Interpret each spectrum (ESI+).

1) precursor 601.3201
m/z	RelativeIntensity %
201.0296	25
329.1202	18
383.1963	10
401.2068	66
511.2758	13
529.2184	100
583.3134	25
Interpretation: Ion formula C30H49O12+; adduct and structure open. A better scan would help confirm this. Some main peaks are unassigned, so the spectrum may be mixed. It comes off at 535 s.

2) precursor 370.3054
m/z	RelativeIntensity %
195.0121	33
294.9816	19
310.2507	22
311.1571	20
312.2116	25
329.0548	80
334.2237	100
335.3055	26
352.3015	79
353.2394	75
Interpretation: Ion formula probably C20H40N3O3+. A better scan would help confirm this. Some main peaks are unassigned, so the spectrum may be mixed. It comes off at 512 s.

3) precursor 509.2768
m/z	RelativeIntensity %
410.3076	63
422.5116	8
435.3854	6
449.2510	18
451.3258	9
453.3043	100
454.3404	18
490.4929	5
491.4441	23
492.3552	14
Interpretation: Ion formula C29H43NaO4P+; adduct and structure open. Another ion of the same compound would help confirm this. It comes off at 542 s.

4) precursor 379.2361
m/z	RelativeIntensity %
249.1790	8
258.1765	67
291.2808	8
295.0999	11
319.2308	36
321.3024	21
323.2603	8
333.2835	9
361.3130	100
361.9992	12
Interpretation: Ion formula C24H31N2O2+; adduct and structure open. A better scan would help confirm this. Some main peaks are unassigned, so the spectrum may be mixed. It comes off at 561 s.

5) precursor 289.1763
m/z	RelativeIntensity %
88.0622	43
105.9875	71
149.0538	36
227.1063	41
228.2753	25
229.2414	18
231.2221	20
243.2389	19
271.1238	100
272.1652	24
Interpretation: Unassigned. It comes off at 577 s.

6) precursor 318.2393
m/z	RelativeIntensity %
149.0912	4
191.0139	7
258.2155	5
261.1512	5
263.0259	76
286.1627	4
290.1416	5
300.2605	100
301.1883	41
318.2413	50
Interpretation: Ion formula probably C18H33NNaO2+. Another ion of the same compound would help confirm this. Some main peaks are unassigned, so the spectrum may be mixed. It comes off at 589 s.

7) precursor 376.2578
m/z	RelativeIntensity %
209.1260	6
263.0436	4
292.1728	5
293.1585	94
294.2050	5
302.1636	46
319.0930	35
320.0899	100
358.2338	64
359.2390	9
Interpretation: Ion formula probably C21H34N3O3+. Another ion of the same compound would help confirm this. It comes off at 547 s.

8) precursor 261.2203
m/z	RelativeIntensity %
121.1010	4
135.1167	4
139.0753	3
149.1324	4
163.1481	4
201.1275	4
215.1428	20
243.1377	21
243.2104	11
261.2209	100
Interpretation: Ion formula C18H29O+; adduct and structure open. It comes off at 597 s.

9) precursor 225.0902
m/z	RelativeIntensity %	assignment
105.0332	12	C7H5O+
165.0698	23	C13H9+ (C2H4O2 lost)
197.0959	100	C14H13O+ (CO lost)
225.0909	24	precursor
Interpretation: Tentatively methyl 2-hydroxy-2,2-diphenylacetate, COC(=O)C(O)(c1ccccc1)c1ccccc1 (C15H14O3, [M+H-H2O]+). Confidence 0.69. It comes off at 551 s.
Structure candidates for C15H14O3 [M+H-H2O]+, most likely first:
0.69 methyl 2-hydroxy-2,2-diphenylacetate, COC(=O)C(O)(c1ccccc1)c1ccccc1
0.31 something else

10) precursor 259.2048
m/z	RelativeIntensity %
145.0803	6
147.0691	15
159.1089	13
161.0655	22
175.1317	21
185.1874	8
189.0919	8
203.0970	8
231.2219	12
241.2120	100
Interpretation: Ion formula probably C18H27O+. A better scan would help confirm this. Some main peaks are unassigned, so the spectrum may be mixed. It comes off at 571 s.

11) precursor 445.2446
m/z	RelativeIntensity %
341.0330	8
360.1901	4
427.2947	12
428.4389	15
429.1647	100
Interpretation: Reads as siloxane background ion. A better scan would help confirm this. Confidence 0.93. It comes off at 549 s.

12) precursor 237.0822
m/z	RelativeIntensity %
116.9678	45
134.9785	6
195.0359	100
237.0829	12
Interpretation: Reads as calcium adduct ion (CaC8H21O3S+). Confidence 0.93. It comes off at 540 s.

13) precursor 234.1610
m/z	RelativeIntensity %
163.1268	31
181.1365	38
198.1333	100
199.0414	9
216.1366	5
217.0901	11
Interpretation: Ion formula probably C12H25ClNO+. A better scan would help confirm this. Some main peaks are unassigned, so the spectrum may be mixed. It comes off at 622 s.

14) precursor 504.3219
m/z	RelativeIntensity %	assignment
319.1089	6	C17H20O4P+
375.1714	100	C21H28O4P+
431.2336	69	C25H36O4P+ (C4H11N lost)
487.2964	20	C29H44O4P+ (NH3 lost)
Interpretation: Ion formula probably C29H47NO4P+. Confidence 0.59. It comes off at 599 s.
Structure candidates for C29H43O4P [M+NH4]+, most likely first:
0.47 CC(C)(C)c1cc2c(c(C(C)(C)C)c1)OP(=O)(O)Oc1c(cc(C(C)(C)C)cc1C(C)(C)C)C2
0.53 something else

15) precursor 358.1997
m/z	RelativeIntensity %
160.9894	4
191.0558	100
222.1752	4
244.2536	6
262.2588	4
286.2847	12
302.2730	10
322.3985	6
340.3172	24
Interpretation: Ion formula C21H28NO4+; adduct and structure open. A better scan would help confirm this. It comes off at 568 s.

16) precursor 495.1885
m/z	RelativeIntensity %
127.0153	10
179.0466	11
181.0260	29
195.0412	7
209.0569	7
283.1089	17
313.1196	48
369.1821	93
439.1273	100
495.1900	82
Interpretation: Losses from the precursor: C4H8 to 439.1273. Ranked ion formulas (unconfirmed): C21H37O9P2+, score 0.83. If right, neutral C21H36O9P2, [M+H]+. If C21H37O9P2+: fragment formulas: 439.1273 C17H29O9P2+, 369.1821 C19H30O5P+, 313.1196 C15H22O5P+, 283.1089 C14H20O4P+, 209.0569 C7H14O5P+, 195.0412 C6H12O5P+, 181.0260 C5H10O5P+, 179.0466 C6H12O4P+, 127.0153 C2H8O4P+. It comes off at 612 s.

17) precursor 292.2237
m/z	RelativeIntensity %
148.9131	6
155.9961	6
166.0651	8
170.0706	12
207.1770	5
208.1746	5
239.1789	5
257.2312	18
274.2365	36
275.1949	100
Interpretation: Ion formula C16H31NNaO2+; adduct and structure open. Another ion of the same compound would help confirm this. It comes off at 620 s.

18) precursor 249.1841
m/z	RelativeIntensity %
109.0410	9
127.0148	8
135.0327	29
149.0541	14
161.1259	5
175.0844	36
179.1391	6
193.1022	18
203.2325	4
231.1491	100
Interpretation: Ion formula C16H25O2+; adduct and structure open. A better scan would help confirm this. Some main peaks are unassigned, so the spectrum may be mixed. It comes off at 532 s.

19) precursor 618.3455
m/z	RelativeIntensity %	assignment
101.0594	6	C5H9O2+
111.0438	25	C6H7O2+
129.0545	30	C6H9O3+
183.1015	31	C10H15O3+
201.1120	100	C10H17O4+
255.1589	17	C14H23O4+
311.1485	6	C16H23O6+
329.1593	12	C16H25O7+
383.2065	5	C20H31O7+
401.2164	23	C20H33O8+
Interpretation: Tentatively (AA-BD)3 cyclic, O=C1CCCCC(=O)OCCCCOC(=O)CCCCC(=O)OCCCCOC(=O)CCCCC(=O)OCCCCO1 (C30H48O12, [M+NH4]+). Confidence 0.67. It comes off at 523 s.
Structure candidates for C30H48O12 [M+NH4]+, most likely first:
0.67 (AA-BD)3 cyclic, O=C1CCCCC(=O)OCCCCOC(=O)CCCCC(=O)OCCCCOC(=O)CCCCC(=O)OCCCCO1
0.33 something else

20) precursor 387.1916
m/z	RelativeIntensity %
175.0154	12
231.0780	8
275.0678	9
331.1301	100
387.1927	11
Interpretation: Losses from the precursor: C4H8 to 331.1301. Ranked ion formulas (unconfirmed): C19H32O6P+, score 0.45. It comes off at 572 s.

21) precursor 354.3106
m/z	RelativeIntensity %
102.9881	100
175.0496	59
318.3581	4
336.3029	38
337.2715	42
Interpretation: Reads as siloxane background ion. A better scan would help confirm this. Confidence 0.93. It comes off at 594 s.

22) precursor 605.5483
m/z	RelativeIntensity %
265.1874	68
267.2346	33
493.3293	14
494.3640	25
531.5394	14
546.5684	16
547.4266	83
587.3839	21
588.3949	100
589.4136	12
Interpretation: Ion formula C39H73O4+; adduct and structure open. A better scan would help confirm this. Some main peaks are unassigned, so the spectrum may be mixed. It comes off at 595 s.

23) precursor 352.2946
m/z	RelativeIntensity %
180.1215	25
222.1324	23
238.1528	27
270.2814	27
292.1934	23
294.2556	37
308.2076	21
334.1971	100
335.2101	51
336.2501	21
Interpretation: Ion formula probably C20H38N3O2+. A better scan would help confirm this. Some main peaks are unassigned, so the spectrum may be mixed. It comes off at 518 s.

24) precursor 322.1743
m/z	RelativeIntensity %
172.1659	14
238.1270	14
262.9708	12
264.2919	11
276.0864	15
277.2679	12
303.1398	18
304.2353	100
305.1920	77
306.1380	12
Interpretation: Ion formula probably C16H24N3O4+. A better scan would help confirm this. Some main peaks are unassigned, so the spectrum may be mixed. It comes off at 509 s.

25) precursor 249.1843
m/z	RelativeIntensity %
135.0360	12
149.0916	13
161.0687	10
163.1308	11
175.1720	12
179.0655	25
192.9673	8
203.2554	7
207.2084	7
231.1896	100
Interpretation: Ion formula C16H25O2+; adduct and structure open. A better scan would help confirm this. Some main peaks are unassigned, so the spectrum may be mixed. It comes off at 607 s.

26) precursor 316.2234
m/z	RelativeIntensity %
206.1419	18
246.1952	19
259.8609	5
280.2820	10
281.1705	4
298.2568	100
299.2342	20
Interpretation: Ion formula C18H31NNaO2+; adduct and structure open. Another ion of the same compound would help confirm this. Some main peaks are unassigned, so the spectrum may be mixed. It comes off at 575 s.

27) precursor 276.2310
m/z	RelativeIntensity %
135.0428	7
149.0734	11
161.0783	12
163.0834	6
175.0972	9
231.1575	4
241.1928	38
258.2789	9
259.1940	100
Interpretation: Ion formula probably C18H30NO+. It comes off at 555 s.

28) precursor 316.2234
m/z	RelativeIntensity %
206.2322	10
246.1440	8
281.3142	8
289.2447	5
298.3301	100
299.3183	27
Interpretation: Ion formula C18H31NNaO2+; adduct and structure open. Another ion of the same compound would help confirm this. Some main peaks are unassigned, so the spectrum may be mixed. It comes off at 513 s.

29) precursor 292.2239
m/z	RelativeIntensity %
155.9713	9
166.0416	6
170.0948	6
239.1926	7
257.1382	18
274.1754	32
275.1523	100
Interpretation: Ion formula probably C16H31NNaO2+. Another ion of the same compound would help confirm this. Some main peaks are unassigned, so the spectrum may be mixed. It comes off at 558 s.

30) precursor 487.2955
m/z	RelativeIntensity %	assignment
319.1089	17	C17H20O4P+
375.1716	100	C21H28O4P+
431.2337	14	C25H36O4P+ (C4H8 lost)
Interpretation: Tentatively CC(C)(C)c1cc2c(c(C(C)(C)C)c1)OP(=O)(O)Oc1c(cc(C(C)(C)C)cc1C(C)(C)C)C2 (C29H43O4P, [M+H]+). Class: Organic phosphoric acids and derivatives. Confidence 0.53. It comes off at 590 s.
Structure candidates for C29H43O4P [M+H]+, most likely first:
0.53 CC(C)(C)c1cc2c(c(C(C)(C)C)c1)OP(=O)(O)Oc1c(cc(C(C)(C)C)cc1C(C)(C)C)C2
0.04 CC(C)(C)c1ccc2c(C(C)(C)C)c1Cc1c(C(C)(C)C)ccc(c1C(C)(C)C)OP(=O)(O)O2
0.04 COP1(=O)Oc2c(cc(C(C)(C)C)cc2C(C)(C)C)-c2cc(C(C)(C)C)cc(C(C)(C)C)c2O1
0.04 CC(C)(C)c1cc2c(c(C(C)(C)C)c1)Cc1c(cc(C(C)(C)C)cc1C(C)(C)C)OP(=O)(O)O2
0.35 something else

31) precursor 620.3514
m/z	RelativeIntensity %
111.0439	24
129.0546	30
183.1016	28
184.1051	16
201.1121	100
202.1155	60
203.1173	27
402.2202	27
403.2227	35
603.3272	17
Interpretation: Losses from the precursor: NH3 to 603.3272. Fragments with one fitting formula: 129.0546 C6H9O3+, 111.0439 C6H7O2+. It comes off at 558 s.

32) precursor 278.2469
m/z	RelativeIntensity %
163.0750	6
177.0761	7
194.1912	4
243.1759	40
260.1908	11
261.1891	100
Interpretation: Ion formula probably C18H32NO+. A better scan would help confirm this. Some main peaks are unassigned, so the spectrum may be mixed. It comes off at 553 s.

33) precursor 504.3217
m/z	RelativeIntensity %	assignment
319.1089	6	C17H20O4P+
375.1719	100	C21H28O4P+
431.2339	67	C25H36O4P+ (C4H11N lost)
487.2969	20	C29H44O4P+ (NH3 lost)
Interpretation: Ion formula probably C29H47NO4P+. Confidence 0.59. It comes off at 537 s.
Structure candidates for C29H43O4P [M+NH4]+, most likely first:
0.47 CC(C)(C)c1cc2c(c(C(C)(C)C)c1)OP(=O)(O)Oc1c(cc(C(C)(C)C)cc1C(C)(C)C)C2
0.53 something else

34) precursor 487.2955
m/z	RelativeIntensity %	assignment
319.1092	18	C17H20O4P+
375.1719	100	C21H28O4P+
431.2339	14	C25H36O4P+ (C4H8 lost)
Interpretation: Tentatively CC(C)(C)c1cc2c(c(C(C)(C)C)c1)OP(=O)(O)Oc1c(cc(C(C)(C)C)cc1C(C)(C)C)C2 (C29H43O4P, [M+H]+). Confidence 0.54. It comes off at 528 s.
Structure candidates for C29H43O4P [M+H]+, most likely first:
0.54 CC(C)(C)c1cc2c(c(C(C)(C)C)c1)OP(=O)(O)Oc1c(cc(C(C)(C)C)cc1C(C)(C)C)C2
0.04 CC(C)(C)c1ccc2c(C(C)(C)C)c1Cc1c(C(C)(C)C)ccc(c1C(C)(C)C)OP(=O)(O)O2
0.04 COP1(=O)Oc2c(cc(C(C)(C)C)cc2C(C)(C)C)-c2cc(C(C)(C)C)cc(C(C)(C)C)c2O1
0.04 CC(C)(C)c1cc2c(c(C(C)(C)C)c1)Cc1c(cc(C(C)(C)C)cc1C(C)(C)C)OP(=O)(O)O2
0.34 something else

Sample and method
Organism or sample type: Homo sapiens
Instrument: LTQ Orbitrap Velos
Material: Calu-3 2B4 cells
Time: 7 hours
Treatment: icMERS-CoV infection
Method: lipidomics, positive mode
Study: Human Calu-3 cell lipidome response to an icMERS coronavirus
